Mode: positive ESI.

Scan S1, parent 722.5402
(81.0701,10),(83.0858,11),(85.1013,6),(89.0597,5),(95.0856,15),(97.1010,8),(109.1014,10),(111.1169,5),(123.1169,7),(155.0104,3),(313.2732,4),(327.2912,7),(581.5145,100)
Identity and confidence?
Low-mass fragments fit 123.1169 C9H15+, 111.1169 C8H15+, 109.1014 C8H13+, 97.1010 C7H13+, 95.0856 C7H11+, 85.1013 C6H13+, 83.0858 C6H11+, 81.0701 C6H9+. Ranked ion formulas (unconfirmed): C38H76NO11+ 0.49. Eluted at 302 s.

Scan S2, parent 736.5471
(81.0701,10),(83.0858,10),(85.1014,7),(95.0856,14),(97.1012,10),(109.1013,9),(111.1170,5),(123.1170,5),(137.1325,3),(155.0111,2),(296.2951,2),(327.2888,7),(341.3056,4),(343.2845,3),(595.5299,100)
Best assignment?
Precursor loses C2H8NO4P to 595.5299. Ranked ion formulas (unconfirmed): C39H79NO9P+ 0.56. The first would be C39H78NO9P as [M+H]+. Under C39H79NO9P+: peaks explained: 595.5299 C37H71O5+, 341.3056 C21H41O3+, 327.2888 C20H39O3+, 123.1170 C9H15+, 111.1170 C8H15+, 109.1013 C8H13+, 97.1012 C7H13+, 95.0856 C7H11+, 85.1014 C6H13+, 83.0858 C6H11+, 81.0701 C6H9+. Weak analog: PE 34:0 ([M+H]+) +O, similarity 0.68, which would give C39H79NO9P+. Eluted at 303 s.

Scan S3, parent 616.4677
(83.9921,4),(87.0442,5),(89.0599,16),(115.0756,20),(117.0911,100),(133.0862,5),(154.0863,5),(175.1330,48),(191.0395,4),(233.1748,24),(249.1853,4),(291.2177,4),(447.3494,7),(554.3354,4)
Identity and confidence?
Low-mass fragments fit 133.0862 C6H13O3+, 117.0911 C6H13O2+, 115.0756 C6H11O2+, 89.0599 C4H9O2+, 87.0442 C4H7O2+. Often a marker: 89.0599 (polyethylene glycol unit); isomers are possible. Ranked ion formulas (unconfirmed): C34H67NO6P+ 0.31; C36H62N3O5+ 0.30. Eluted at 272 s.

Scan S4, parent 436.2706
(95.0856,4) = C7H11+,(109.1012,3),(121.1012,8) = C9H13+,(135.1168,3),(147.1169,4) = C11H15+,(159.1169,3),(173.1325,4) = C13H17+,(175.1482,3),(193.1223,5) = C12H17O2+,(219.1383,4) = C14H19O2+,(237.1097,5),(238.1131,4),(273.1483,6) = C17H21O3+,(281.2258,12) = C21H29+,(309.2207,20) = C22H29O+,(327.2316,57) = C22H31O2+,(337.2161,10) = C23H29O2+,(355.2270,100) = C23H31O3+,(373.2375,50) = C23H33O4+,(383.2217,7) = C24H31O4+,(401.2324,90) = C24H33O5+,(419.2428,14) = C24H35O6+
Identity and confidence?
[M+NH4]+ of C24H34O6; a weak lead is CC(C)C1=CC23CCC4C(C)(C(=O)O)CCCC4(C)C2CC1C(C(=O)O)C3C(=O)O or something close to it. Eluted at 283 s.
Chance of each structure for C24H34O6 [M+NH4]+: CC(C)C1=CC23CCC4C(C)(C(=O)O)CCCC4(C)C2CC1C(C(=O)O)C3C(=O)O, p=36%; CC(C)C1=CC23CCC4C(C)(C(=O)O)CCCC4(C)C2CC1C(OC=O)C3C(=O)O, p=6%; CC(C)C12C=C3C(CC4C(C)(C(=O)O)CCCC4(C)C3CC1)C(C(=O)O)C2C(=O)O, p=4%; none of these, p=54%

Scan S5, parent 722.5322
(75.8964,3),(81.0700,11) = C6H9+,(83.0856,10) = C6H11+,(85.1013,8) = C6H13+,(86.0966,10) = C5H12N+,(95.0854,14) = C7H11+,(97.1012,5) = C7H13+,(109.1012,9) = C8H13+,(111.1167,3),(123.1162,3),(129.1020,4),(261.2396,2),(327.2879,4),(367.9922,2),(496.8289,2),(581.5139,100) = C36H69O5+,(648.4567,3)
Which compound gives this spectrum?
Best ion formula, uncertain: C38H77NO9P+. Eluted at 277 s.

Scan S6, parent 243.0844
(95.0860,2),(211.0567,11),(225.1276,6),(226.0814,100) = C15H14S+•,(243.0842,83) = precursor
Identity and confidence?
C15H15OS+; most likely C15H14OS as [M+H]+. No structure assigned. Eluted at 272 s.
Chance of each structure for C15H14OS [M+H]+: 9,9-dimethylthioxanthene 10-oxide, CC1(C)c2ccccc2S(=O)c2ccccc21, p=10%; 2,7-dimethyl-9H-thioxanthene 10-oxide, Cc1ccc2c(c1)Cc1cc(C)ccc1S2=O, p=7%; 2-ethyl-8-methyldibenzothiophene 5-oxide, CCc1ccc2c(c1)-c1cc(C)ccc1S2=O, p=4%; 1,2-dimethyl-9H-thioxanthene 10-oxide, Cc1ccc2c(c1C)Cc1ccccc1S2=O, p=4%; none of these, p=75%

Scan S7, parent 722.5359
(81.0702,9) = C6H9+,(83.0858,8) = C6H11+,(85.1016,5) = C6H13+,(89.0598,3),(95.0856,12) = C7H11+,(97.1013,10) = C7H13+,(109.1012,10) = C8H13+,(111.1168,3),(123.1170,6) = C9H15+,(137.1329,2),(239.2366,3),(313.2730,4) = C19H37O3+,(327.2896,7) = C20H39O3+,(329.2686,3),(581.5142,100) = C36H69O5+
Which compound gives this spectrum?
Best ion formula, uncertain: C38H77NO9P+. Eluted at 304 s.

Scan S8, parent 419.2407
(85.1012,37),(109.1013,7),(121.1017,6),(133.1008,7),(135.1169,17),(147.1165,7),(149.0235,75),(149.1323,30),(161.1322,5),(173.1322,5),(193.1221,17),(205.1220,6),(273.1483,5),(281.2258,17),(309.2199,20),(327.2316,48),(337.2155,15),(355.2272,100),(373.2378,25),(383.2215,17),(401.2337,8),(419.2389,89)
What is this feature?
Low-mass fragments fit 149.1323 C11H17+, 147.1165 C11H15+, 135.1169 C10H15+, 133.1008 C10H13+, 121.1017 C9H13+, 109.1013 C8H13+, 85.1012 C6H13+. Eluted at 279 s.

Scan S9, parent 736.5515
(81.0701,9) = C6H9+,(83.0857,11) = C6H11+,(85.1013,6) = C6H13+,(89.0598,2),(95.0856,13) = C7H11+,(97.1012,11) = C7H13+,(109.1012,9) = C8H13+,(111.1169,4),(123.1168,5) = C9H15+,(137.1325,3),(155.0105,2),(296.2944,2),(327.2891,7) = C20H39O3+,(341.3051,4) = C21H41O3+,(343.2844,2),(595.5298,100) = C37H71O5+
Which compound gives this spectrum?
Best ion formula, uncertain: C39H79NO9P+. This ion alone may not settle the call. Eluted at 312 s.

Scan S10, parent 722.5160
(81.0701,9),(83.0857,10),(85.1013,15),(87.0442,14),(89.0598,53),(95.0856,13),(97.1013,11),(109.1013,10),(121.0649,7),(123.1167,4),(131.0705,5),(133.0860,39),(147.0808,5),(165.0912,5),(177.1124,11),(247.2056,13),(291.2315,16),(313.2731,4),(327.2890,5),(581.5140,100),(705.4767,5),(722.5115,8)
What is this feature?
Low-mass fragments fit 133.0860 C6H13O3+, 121.0649 C8H9O+, 109.1013 C8H13+, 97.1013 C7H13+, 95.0856 C7H11+, 89.0598 C4H9O2+, 87.0442 C4H7O2+, 85.1013 C6H13+, 83.0857 C6H11+, 81.0701 C6H9+. Often a marker: 133.0860 (polyethylene glycol unit), 89.0598 (polyethylene glycol unit); isomers are possible. Ranked ion formulas (unconfirmed): C39H73NNaO9+ 0.12. Eluted at 322 s.

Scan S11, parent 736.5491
(81.0701,9) = C6H9+,(83.0857,9) = C6H11+,(85.1013,6) = C6H13+,(95.0856,12) = C7H11+,(97.1013,11) = C7H13+,(109.1012,9) = C8H13+,(111.1169,4) = C8H15+,(123.1169,4) = C9H15+,(137.1326,2),(296.2936,2),(327.2890,7) = C20H39O3+,(341.3049,4),(343.2842,3),(595.5299,100) = C37H71O5+
Annotation?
Best ion formula, uncertain: C39H79NO9P+. This ion alone may not settle the call. Eluted at 311 s.

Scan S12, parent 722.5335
(81.0701,7) = C6H9+,(83.0857,12) = C6H11+,(85.1011,3),(86.0965,3),(95.0856,15) = C7H11+,(97.1014,9) = C7H13+,(109.1013,7) = C8H13+,(123.1168,3),(129.1022,3),(137.1327,3),(296.2955,2),(313.2734,4),(327.2892,3),(478.0461,2),(581.5140,100) = C36H69O5+
Best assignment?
Best ion formula, uncertain: C38H77NO9P+. Eluted at 284 s.

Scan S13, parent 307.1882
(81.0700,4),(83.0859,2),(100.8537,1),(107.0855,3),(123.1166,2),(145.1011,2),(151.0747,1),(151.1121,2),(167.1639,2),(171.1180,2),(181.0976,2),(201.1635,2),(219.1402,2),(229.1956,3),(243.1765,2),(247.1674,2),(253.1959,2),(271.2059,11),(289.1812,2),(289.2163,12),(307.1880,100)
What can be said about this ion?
Best ion formula, uncertain: C16H28NaO4+. This ion alone may not settle the call. Eluted at 273 s.

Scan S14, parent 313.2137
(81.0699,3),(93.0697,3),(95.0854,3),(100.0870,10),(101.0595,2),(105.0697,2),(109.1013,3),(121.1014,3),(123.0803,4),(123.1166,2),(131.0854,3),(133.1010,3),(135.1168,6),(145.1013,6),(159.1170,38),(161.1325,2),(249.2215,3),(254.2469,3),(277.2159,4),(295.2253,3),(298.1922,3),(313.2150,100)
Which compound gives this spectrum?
Low-mass fragments fit 161.1325 C12H17+, 159.1170 C12H15+, 145.1013 C11H13+, 135.1168 C10H15+, 133.1010 C10H13+, 131.0854 C10H11+, 121.1014 C9H13+, 109.1013 C8H13+, 105.0697 C8H9+, 100.0870 C4H10N3+, 95.0854 C7H11+, 93.0697 C7H9+, 81.0699 C6H9+. Eluted at 285 s.

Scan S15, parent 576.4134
(85.1014,6) = C6H13+,(87.0443,15) = C4H7O2+,(89.0598,100) = C4H9O2+,(95.0857,5) = C7H11+,(121.0648,21) = C8H9O+,(131.0703,3),(133.0859,78) = C6H13O3+,(147.0805,11) = C10H11O+,(149.0963,6) = C10H13O+,(165.0909,18) = C10H13O2+,(177.1124,28) = C8H17O4+,(209.1178,8) = C12H17O3+,(233.1904,27) = C16H25O+,(277.2157,35) = C18H29O2+,(321.2409,8),(447.2585,14) = C22H39O9+,(447.3471,5) = C28H47O4+,(451.3626,26) = C24H51O7+,(456.3372,18),(496.4210,46),(559.3835,24) = C30H55O9+,(576.4167,15) = precursor
Annotation?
Tentatively Anapoe-X-114, CC(C)(C)CC(C)(C)c1ccc(OCCOCCOCCOCCOCCOCCOCCOCCO)cc1 (C30H54O9, [M+NH4]+). Eluted at 316 s.
Chance of each structure for C30H54O9 [M+NH4]+: Anapoe-X-114, CC(C)(C)CC(C)(C)c1ccc(OCCOCCOCCOCCOCCOCCOCCOCCO)cc1, p=50%; CCCCCCCCc1ccc(OCCOCCOCCOCCOCCOCCOCCOCCO)cc1, p=11%; none of these, p=39%

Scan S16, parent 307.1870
(81.0701,5) = C6H9+,(85.0651,4) = C5H9O+,(95.0855,16) = C7H11+,(105.0700,8) = C8H9+,(107.0856,7) = C8H11+,(109.0652,3) = C7H9O+,(109.1014,8) = C8H13+,(121.1012,4) = C9H13+,(123.0802,7) = C8H11O+,(133.1013,3) = C10H13+,(135.1167,4) = C10H15+,(145.1009,3) = C11H13+,(147.1169,3) = C11H15+,(165.1273,8) = C11H17O+,(193.1221,8) = C12H17O2+,(229.1952,8),(243.2105,4),(253.1962,3),(271.2050,15),(289.1855,3),(289.2155,21),(307.1871,100) = precursor
What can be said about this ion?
Best ion formula, uncertain: C16H28NaO4+. This ion alone may not settle the call. Eluted at 295 s.

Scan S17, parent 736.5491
(81.0701,9) = C6H9+,(83.0857,10) = C6H11+,(85.1013,6) = C6H13+,(95.0856,15) = C7H11+,(97.1013,11) = C7H13+,(109.1012,9) = C8H13+,(111.1169,5) = C8H15+,(123.1169,5) = C9H15+,(137.1324,3),(155.0105,2),(296.2939,2),(327.2891,7) = C20H39O3+,(341.3051,4) = C21H41O3+,(343.2845,3),(595.5298,100) = C37H71O5+
What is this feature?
Best ion formula, uncertain: C39H79NO9P+. This ion alone may not settle the call. Eluted at 319 s.

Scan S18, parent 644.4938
(83.0857,2),(85.1013,42) = C6H13+,(87.0442,10) = C4H7O2+,(89.0598,100) = C4H9O2+,(97.1013,4),(99.1168,4) = C7H15+,(111.1169,2),(117.0911,9) = C6H13O2+,(131.0704,3),(133.0860,61) = C6H13O3+,(141.1636,2),(177.1122,21) = C8H17O4+,(199.2056,5) = C13H27O+,(221.1385,4),(257.2473,8) = C16H33O2+,(283.1744,3),(301.2731,3),(371.2278,5) = C16H35O9+,(447.3468,5),(459.2814,2),(627.4680,5) = C32H67O11+,(644.4976,5) = precursor
What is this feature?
[M+NH4]+ of C32H66O11; a weak lead is CCCCCCCCCCCCOCCOCCOCCOCCOCCOCCOCCOCCOCCOCCO or something close to it. Likely class: Organooxygen compounds. Eluted at 327 s.
Chance of each structure for C32H66O11 [M+NH4]+: CCCCCCCCCCCCOCCOCCOCCOCCOCCOCCOCCOCCOCCOCCO, p=67%; CC(C)CC(C)CC(CC(C)C)OCCOCCOCCOCCOCCOCCOCCOCCOCCOCCO, p=3%; none of these, p=30%

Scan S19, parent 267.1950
(81.0701,25) = C6H9+,(83.0858,9) = C6H11+,(85.0647,9) = C5H9O+,(93.0698,12) = C7H9+,(95.0856,28) = C7H11+,(97.1012,8) = C7H13+,(98.9841,82),(107.0492,9) = C7H7O+,(109.1013,49) = C8H13+,(121.1012,29) = C9H13+,(123.0803,26) = C8H11O+,(135.1169,10) = C10H15+,(137.0962,14) = C9H13O+,(161.1324,9) = C12H17+,(195.1012,74) = C11H15O3+,(203.1792,14) = C15H23+,(207.1161,9),(220.9061,41),(221.1900,12) = C15H25O+,(249.0910,9),(249.1849,80) = C16H25O2+,(267.1971,100) = precursor
Annotation?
Ion formula C16H27O3+; adduct and structure open. Eluted at 278 s.

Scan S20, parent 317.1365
(81.0700,16) = C6H9+,(83.0856,26) = C6H11+,(95.0855,22) = C7H11+,(97.1013,31) = C7H13+,(107.0856,7) = C8H11+,(109.1011,14) = C8H13+,(111.1166,15) = C8H15+,(119.0854,8) = C9H11+,(121.1013,9) = C9H13+,(133.1011,8) = C10H13+,(135.1168,5) = C10H15+,(147.1170,9) = C11H15+,(149.1333,7) = C11H17+,(161.1329,7) = C12H17+,(163.1478,6) = C12H19+,(175.1488,7) = C13H19+,(245.2271,11),(256.2632,7),(263.2372,18),(271.2052,28),(299.2003,9),(317.1363,100) = precursor
Best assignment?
C16H22NaO5+; most likely C16H22O5 as [M+Na]+. No structure assigned. Eluted at 278 s.

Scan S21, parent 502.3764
(85.1014,20) = C6H13+,(87.0442,10) = C4H7O2+,(89.0598,100),(91.0543,4) = C7H7+,(93.0700,7) = C7H9+,(103.0392,11) = C4H7O3+,(121.0648,57) = C8H9O+,(133.0860,71),(135.0806,8) = C9H11O+,(147.0807,13) = C10H11O+,(149.0962,10) = C10H13O+,(163.1115,5) = C11H15O+,(165.0912,40) = C10H13O2+,(177.1124,20),(209.1175,16) = C12H17O3+,(247.2057,21) = C17H27O+,(271.1534,5) = C14H23O5+,(291.2316,34),(335.2590,6),(359.2066,56) = C18H31O7+,(447.3474,4),(485.3479,32) = C27H49O7+
What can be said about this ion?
[M+NH4]+ of C27H48O7; a weak lead is CCCCCCCCCc1ccc(OCCOCCOCCOCCOCCOCCO)cc1 or something close to it. Eluted at 326 s.
Chance of each structure for C27H48O7 [M+NH4]+: CCCCCCC(C)(C)c1ccc(OCCOCCOCCOCCOCCOCCO)cc1, p=21%; CCCCCCCCCc1ccc(OCCOCCOCCOCCOCCOCCO)cc1, p=14%; none of these, p=65%

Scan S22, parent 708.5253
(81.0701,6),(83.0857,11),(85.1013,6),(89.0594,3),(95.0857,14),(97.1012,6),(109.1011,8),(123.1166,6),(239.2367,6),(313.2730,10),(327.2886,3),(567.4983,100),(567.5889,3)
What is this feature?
Ranked ion formulas (unconfirmed): C37H74NO11+ 0.74. The first would be C37H70O11 as [M+NH4]+. Under C37H74NO11+: peaks explained: 567.4983 C35H67O5+, 313.2730 C19H37O3+, 239.2367 C16H31O+, 123.1166 C9H15+, 109.1011 C8H13+, 97.1012 C7H13+, 95.0857 C7H11+, 85.1013 C6H13+, 83.0857 C6H11+, 81.0701 C6H9+. Eluted at 277 s.

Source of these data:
Sample origin: Amycolatopsis
Instrument: Q-Exactive
Preparation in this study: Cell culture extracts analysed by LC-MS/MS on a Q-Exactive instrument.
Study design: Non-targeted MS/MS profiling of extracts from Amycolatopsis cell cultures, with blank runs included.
Material: cell culture extract
Method: Q-Exactive LC-MS/MS
Data set: Amycolatopsis Extracts
Keywords: Amycolatopsis, LC-MS/MS, extracts
MassIVE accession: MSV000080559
